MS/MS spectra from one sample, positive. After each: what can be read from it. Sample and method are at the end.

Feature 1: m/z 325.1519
strong (>30%): 202.0838 [C10H13NNaO2+]
medium (5-30%): 146.0573 [C7H9NNaO+] 164.0711 [C9H10NO2+] 325.1528 [C17H22N2NaO3+ precursor]
weak (<5%): 55.0551 63.0681 77.9764 126.0920 133.1006 183.8320 184.0739 203.0869 216.7507 256.7657 262.9913 281.1615
Call: Ion C17H22N2NaO3+, likely [M+Na]+ of C17H22N2O3; structure open. Elutes at 190 s.

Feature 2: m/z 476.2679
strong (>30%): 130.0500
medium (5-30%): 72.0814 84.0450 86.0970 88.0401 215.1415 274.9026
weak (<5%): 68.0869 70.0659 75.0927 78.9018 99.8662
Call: Small ions: 130.0500 C5H8NO3+, 86.0970 C5H12N+, 84.0450 C4H6NO+, 72.0814 C4H10N+. Elutes at 191 s.

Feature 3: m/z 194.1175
strong (>30%): 135.0441 [C8H7O2+ loss of C3H9N] 194.1176 [C11H16NO2+ precursor]
medium (5-30%): 58.0660 [C3H8N+]
weak (<5%): 56.9654 68.9888 81.0705 98.0604 101.0750 107.0492 117.9238 125.9445 133.1013 [C10H13+ loss of CH3NO2] 136.0475 138.0662 138.1281 [C9H16N+ loss of C2O2] 147.1164 166.1226 [C10H16NO+ loss of CO] 175.0103
Call: Tentatively (4-carboxyphenyl)methyl-trimethylazanium, C[N+](C)(C)Cc1ccc(C(=O)O)cc1 (C11H16NO2, [M]+). Elutes at 191 s.
Possible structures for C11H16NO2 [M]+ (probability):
- (4-carboxyphenyl)methyl-trimethylazanium, C[N+](C)(C)Cc1ccc(C(=O)O)cc1 55%
- (3-carboxyphenyl)methyl-trimethylazanium, C[N+](C)(C)Cc1cccc(C(=O)O)c1 6%
- something else 39%

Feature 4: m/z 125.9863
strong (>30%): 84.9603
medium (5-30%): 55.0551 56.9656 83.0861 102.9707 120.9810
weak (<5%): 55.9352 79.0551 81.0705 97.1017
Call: Likely inorganic or metal-containing ion. A better scan would help confirm this. Elutes at 194 s.

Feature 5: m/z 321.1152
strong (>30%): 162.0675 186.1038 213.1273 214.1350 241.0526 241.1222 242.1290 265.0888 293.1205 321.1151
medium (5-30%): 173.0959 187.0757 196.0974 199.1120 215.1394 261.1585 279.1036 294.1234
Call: Losses from the precursor: CO to 293.1205. Candidate ion formulas, none certain: C17H21O4S+ 0.58. The first would be C17H20O4S as [M+H]+. Assuming C17H21O4S+: assigned ions: 293.1205 C16H21O3S+, 265.0888 C14H17O3S+, 241.1222 C16H17O2+, 241.0526 C11H13O4S+, 213.1273 C15H17O+, 199.1120 C14H15O+, 187.0757 C12H11O2+, 173.0959 C12H13O+. Elutes at 195 s.

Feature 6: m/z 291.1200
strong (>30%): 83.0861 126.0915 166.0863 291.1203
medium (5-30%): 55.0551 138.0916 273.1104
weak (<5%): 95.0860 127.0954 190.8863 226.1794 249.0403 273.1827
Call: Tentative composition C14H20NaO5+. A better scan would help confirm this. Elutes at 195 s.

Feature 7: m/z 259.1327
strong (>30%): 186.1039 [C13H14O+•] 259.1325 [C16H19O3+ precursor]
medium (5-30%): 187.1077 199.1112 [C14H15O+ loss of C2H4O2] 213.1275 [C15H17O+ loss of CH2O2] 244.1094 [C15H16O3+•]
weak (<5%): 83.0860 [C6H11+] 84.0813 86.0974 94.0076 126.0918 137.8953 140.0679 162.0913 165.8542 185.0954
Call: Ion C16H19O3+, likely [M+H]+ of C16H18O3; structure open. Elutes at 195 s.

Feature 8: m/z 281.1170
strong (>30%): 107.0495 [C7H7O+] 263.1060 281.1167 [C18H17O3+ precursor]
medium (5-30%): 133.0649 [C9H9O+] 145.0649 [C10H9O+] 161.0595 [C10H9O2+] 187.0752 [C12H11O2+ loss of C6H6O] 239.1066 [C16H15O2+ loss of C2H2O]
weak (<5%): 78.9311 125.0962 159.0803 [C11H11O+] 235.1123 [C17H15O+ loss of CH2O2] 256.8568 263.1309
Call: Composition C18H17O3+; not identified further. Elutes at 196 s.
Possible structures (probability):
- Enterolactone, O=C1OCC(Cc2cccc(O)c2)C1Cc1cccc(O)c1 as [M+H-H2O]+ 24%
- O=CC(=Cc1ccc(O)cc1)CC=Cc1ccc(O)cc1 as [M+H]+ 9%
- something else 67%

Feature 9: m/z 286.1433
strong (>30%): 121.0651 [C8H9O+ (piece *CCc1ccc(O)cc1)] 138.0916 [C8H12NO+ (piece *NCCc1ccc(O)cc1)]
medium (5-30%): 107.0495 [C7H7O+ hydroxybenzyl] 122.0686 286.1443 [C17H20NO3+ precursor]
weak (<5%): 53.0155 55.9934 114.8826 119.1205 163.0917 183.1179 [C14H15+]
Call: [M+H]+ of C17H19NO3, probably 3-(4-hydroxyphenyl)-N-[2-(4-hydroxyphenyl)ethyl]propanamide, O=C(CCc1ccc(O)cc1)NCCc1ccc(O)cc1. Likely class: Phenols. Elutes at 197 s.
Possible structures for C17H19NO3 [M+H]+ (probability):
- 3-(4-hydroxyphenyl)-N-[2-(4-hydroxyphenyl)ethyl]propanamide, O=C(CCc1ccc(O)cc1)NCCc1ccc(O)cc1 72%
- something else 28%

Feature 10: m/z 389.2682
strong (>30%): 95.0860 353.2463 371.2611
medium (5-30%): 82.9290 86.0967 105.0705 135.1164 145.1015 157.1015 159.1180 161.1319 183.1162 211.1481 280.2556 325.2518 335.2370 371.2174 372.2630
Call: Losses from the precursor: 3 H2O to 335.2370. Small ions: 157.1015 C12H13+, 145.1015 C11H13+, 105.0705 C8H9+, 95.0860 C7H11+, 86.0967 C5H12N+. Often a marker: 86.0967 (leucine or isoleucine immonium); isomers are possible. Elutes at 200 s.

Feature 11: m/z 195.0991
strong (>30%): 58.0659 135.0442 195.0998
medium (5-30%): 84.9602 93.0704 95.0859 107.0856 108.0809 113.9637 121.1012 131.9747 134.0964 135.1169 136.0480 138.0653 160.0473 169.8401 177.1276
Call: Small ions: 95.0859 C7H11+. Elutes at 201 s.

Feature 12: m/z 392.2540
strong (>30%): 86.0970 [C5H12N+] 199.1806 [C11H23N2O+]
medium (5-30%): 118.8348 119.0850 [C9H11+] 120.0813 [C8H10N+] 227.1752 [C12H23N2O2+] 233.1654 [C14H21N2O+] 261.1620 279.1700 [C15H23N2O3+] 283.9680
weak (<5%): 64.0621 69.0709 [C5H9+] 225.1314
Call: Tentatively Leu-Ile-Phe, CCC(C)C(NC(=O)C(N)CC(C)C)C(=O)NC(Cc1ccccc1)C(=O)O or a related isomer (C21H33N3O4, [M+H]+). Likely class: Polypeptides. Elutes at 201 s.
Possible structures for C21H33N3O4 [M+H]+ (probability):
- Leu-Leu-Phe, CC(C)CC(N)C(=O)NC(CC(C)C)C(=O)NC(Cc1ccccc1)C(=O)O 14%
- Ile-Leu-Phe, CCC(C)C(N)C(=O)NC(CC(C)C)C(=O)NC(Cc1ccccc1)C(=O)O 5%
- Ile-Ile-Phe, CCC(C)C(N)C(=O)NC(C(=O)NC(Cc1ccccc1)C(=O)O)C(C)CC 4%
- Leu-Ile-Phe, CCC(C)C(NC(=O)C(N)CC(C)C)C(=O)NC(Cc1ccccc1)C(=O)O 3%
- something else 74%

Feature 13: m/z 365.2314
strong (>30%): 365.2318 [C21H33O5+ precursor]
medium (5-30%): 81.0707 [C6H9+] 93.0703 [C7H9+] 95.0862 [C7H11+] 105.0704 [C8H9+] 107.0859 [C8H11+] 119.0859 [C9H11+] 121.1013 [C9H13+] 133.1013 [C10H13+] 135.1171 [C10H15+] 145.1014 [C11H13+] 157.1014 [C12H13+] 165.0920 [C10H13O2+] 237.1621 265.1955 [C20H25+] 311.2010 [C21H27O2+ loss of 3 H2O] 329.2136 347.2221 [C21H31O4+ loss of H2O]
Call: Ion C21H33O5+, likely [M+H]+ of C21H32O5; structure open. Elutes at 202 s.
Possible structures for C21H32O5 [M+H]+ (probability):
- Tetrahydrocortisone, CC12CCC(O)CC1CCC1C2C(=O)CC2(C)C1CCC2(O)C(=O)CO 45%
- Tetrahydroaldosterone, CC12CCC(O)CC1CCC1C2C2CC3(C(O)O2)C(C(=O)CO)CCC13 10%
- CC12CCC(O)CC1CCC1C2C(=O)CC2(C)C(CC(=O)O)CC(O)C12 4%
- Tenacigenin B, CC(=O)C1CCC23OC24CCC2CC(O)CCC2(C)C4C(O)C(O)C13C 3%
- something else 38%

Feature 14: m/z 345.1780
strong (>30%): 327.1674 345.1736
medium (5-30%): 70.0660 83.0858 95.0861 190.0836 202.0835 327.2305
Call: Losses from the precursor: H2O to 327.1674. Candidate ion formulas, none certain: C20H23F2N2O+ 0.76; C17H26N2NaO4+ 0.24. The first would be C20H22F2N2O as [M+H]+. Assuming C20H23F2N2O+: peaks explained: 327.1674 C20H21F2N2+, 95.0861 C7H11+, 83.0858 C6H11+, 70.0660 C4H8N+. Elutes at 202 s.

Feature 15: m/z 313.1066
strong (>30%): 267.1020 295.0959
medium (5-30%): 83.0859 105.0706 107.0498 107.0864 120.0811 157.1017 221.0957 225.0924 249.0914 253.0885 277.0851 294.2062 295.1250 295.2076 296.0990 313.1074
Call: Losses from the precursor: H2O to 295.0959, CH2O2 to 267.1020, CH2O2 + H2O to 249.0914. Small ions: 157.1017 C12H13+, 120.0811 C8H10N+, 107.0498 C7H7O+, 105.0706 C8H9+, 83.0859 C6H11+. Elutes at 203 s.

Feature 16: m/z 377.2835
strong (>30%): 251.1794 [C19H23+] 377.2842 [C27H37O+ precursor]
medium (5-30%): 81.0705 [C6H9+] 93.0706 [C7H9+] 95.0860 [C7H11+] 107.0860 [C8H11+] 109.1017 [C8H13+] 119.0860 [C9H11+] 145.1016 [C11H13+] 157.1013 [C12H13+] 183.1175 [C14H15+] 209.1329 [C16H17+] 211.1487 [C16H19+] 223.1475 237.1637 [C18H21+] 249.1637 [C19H21+] 277.1956 [C21H25+] 359.2746 [C27H35+ loss of H2O]
Call: Ion C27H37O+, likely [M+H-2H2O]+ of C27H40O3; structure open. Likely class: Steroids and steroid derivatives. Elutes at 204 s.
Possible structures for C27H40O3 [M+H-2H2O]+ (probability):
- Calcipotriol, C=C1C(=CC=C2CCCC3(C)C2CCC3C(C)C=CC(O)C2CC2)CC(O)CC1O 37%
- CC(C=CC(O)C1CC1)C1CCC2C3=CC=C4CC(O)CC(O)C4(C)C3CCC21C 16%
- something else 47%

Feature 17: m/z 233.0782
strong (>30%): 233.0784 [C11H14NaO4+ precursor]
medium (5-30%): 145.1014 187.1483
weak (<5%): 56.9655 79.0547 [C6H7+] 81.0703 [C6H9+] 83.0182 93.0703 [C7H9+] 105.0703 [C8H9+] 107.0860 [C8H11+] 109.1008 [C8H13+] 131.0853 [C10H11+] 159.1171 171.1145 173.0966 215.1061 215.1434
Call: Ion C11H14NaO4+, likely [M+Na]+ of C11H14O4; structure open. Elutes at 205 s.
Possible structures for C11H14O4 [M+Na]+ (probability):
- COc1ccc(CCC(=O)O)cc1OC 13%
- something else 87%

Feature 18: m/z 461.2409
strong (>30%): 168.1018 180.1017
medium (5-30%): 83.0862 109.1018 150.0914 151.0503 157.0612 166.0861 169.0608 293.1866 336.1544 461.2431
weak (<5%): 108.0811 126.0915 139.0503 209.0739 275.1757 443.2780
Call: Small ions: 169.0608 C7H9N2O3+, 157.0612 C6H9N2O3+, 150.0914 C9H12NO+, 109.1018 C8H13+, 83.0862 C6H11+. Elutes at 206 s.

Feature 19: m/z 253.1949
strong (>30%): 253.1955 [C19H25+ precursor]
medium (5-30%): 81.0703 [C6H9+] 101.0405 105.0706 [C8H9+] 128.1298 133.1016 [C10H13+] 143.0860 [C11H11+] 145.1005 [C11H13+] 146.9805 171.1168 [C13H15+ loss of C6H10] 197.1320 [C15H17+ loss of C4H8] 205.0349 246.7976
Call: Tentative composition C19H25+. Elutes at 209 s.

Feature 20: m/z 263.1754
strong (>30%): 96.0813 [C6H10N+] 138.0914 [C8H12NO+] 203.1068 [C13H15O2+ loss of C2H8N2]
medium (5-30%): 55.0550 [C4H7+] 56.9656 70.0658 [C4H8N+] 83.0860 [C6H11+] 95.0859 [C7H11+] 97.9921 107.0858 [C8H11+] 126.0917 [C7H12NO+] 147.0807 [C10H11O+] 157.1015 [C12H13+] 185.1011 221.1651 [C13H21N2O+ loss of C2H2O] 232.1281 245.1172 263.1775 [C15H23N2O2+ precursor]
Call: Tentative composition C15H23N2O2+. Elutes at 209 s.

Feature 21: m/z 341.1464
strong (>30%): 217.0711 [C10H12NNaO3+•] 341.1474 [C17H22N2NaO4+ precursor]
medium (5-30%): 81.0710 [C6H9+] 83.0862 [C6H11+] 126.0915 [C7H12NO+] 131.0858 [C10H11+] 280.1913 323.2367
weak (<5%): 55.0550 [C4H7+] 157.0995 205.2473 259.1298 281.1946 313.1522 [C16H22N2NaO3+ loss of CO]
Call: Tentative composition C17H22N2NaO4+. A better scan would help confirm this. Elutes at 211 s.

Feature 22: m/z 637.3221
strong (>30%): 140.0684 344.1729 [C19H24N2O4+•]
medium (5-30%): 343.1653 [C19H23N2O4+] 469.2535 637.3289 [C34H45N4O8+ precursor]
weak (<5%): 72.0812 82.0580 86.0965 123.0738 141.0719 191.1161 262.9093 326.8501
Call: Tentative composition C34H45N4O8+. Another ion of the same compound would help confirm this. Elutes at 213 s.

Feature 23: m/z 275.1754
strong (>30%): 150.0914 [C9H12NO+]
medium (5-30%): 55.0551 [C4H7+] 83.0862 [C6H11+] 95.0861 [C7H11+] 105.0702 [C8H9+] 108.0810 [C7H10N+] 126.0914 [C7H12NO+] 151.0951 233.1653 [C14H21N2O+ loss of C2H2O] 275.1753 [C16H23N2O2+ precursor]
weak (<5%): 81.0703 104.8969 117.0701 147.1171 [C11H15+] 159.1163 [C12H15+] 186.1048 187.1125 199.1109
Call: Ion C16H23N2O2+, likely [M+H]+ of C16H22N2O2; structure open. Elutes at 219 s.

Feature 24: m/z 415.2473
strong (>30%): 397.2356 415.2466 [C25H35O5+ precursor]
medium (5-30%): 81.0704 [C6H9+] 93.0704 [C7H9+] 95.0861 [C7H11+] 101.0602 [C5H9O2+] 105.0703 [C8H9+] 109.1014 [C8H13+] 133.1016 [C10H13+] 145.1006 [C11H13+] 159.1172 [C12H15+] 241.1219 [C16H17O2+] 247.1703 [C16H23O2+] 273.1493 [C17H21O3+] 361.2160 [C25H29O2+ loss of 3 H2O] 369.2427 [C24H33O3+ loss of CH2O2] 379.2267 [C25H31O3+ loss of 2 H2O] 397.3135
Call: Composition C25H35O5+; not identified further. Elutes at 220 s.

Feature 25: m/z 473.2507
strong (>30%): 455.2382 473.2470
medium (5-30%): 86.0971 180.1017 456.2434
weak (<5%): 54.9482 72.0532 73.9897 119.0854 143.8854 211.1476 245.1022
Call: Small ions: 119.0854 C9H11+, 86.0971 C5H12N+. Often a marker: 86.0971 (leucine or isoleucine immonium); isomers are possible. Elutes at 220 s.

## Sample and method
Organism: Rattus norvegicus
Mass spectrometer: Q Exactive
Study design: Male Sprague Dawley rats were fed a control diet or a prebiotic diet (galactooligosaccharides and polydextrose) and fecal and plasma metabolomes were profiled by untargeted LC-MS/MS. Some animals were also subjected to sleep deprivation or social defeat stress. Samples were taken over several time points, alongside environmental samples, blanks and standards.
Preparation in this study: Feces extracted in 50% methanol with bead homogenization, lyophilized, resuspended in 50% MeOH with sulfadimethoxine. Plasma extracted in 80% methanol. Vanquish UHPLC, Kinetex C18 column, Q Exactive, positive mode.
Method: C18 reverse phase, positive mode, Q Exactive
Sleep: ad libitum
Material: feces
Latitude and longitude as deposited: 42.06 N, 87.67 W
Strain: Sprague Dawley
Treatment: prebiotic diet (GOS and polydextrose)
Extract: methanol-water methanol-water (1:1)
Time: time point 4
Title: ONR Primary - Stool and Plasma
MassIVE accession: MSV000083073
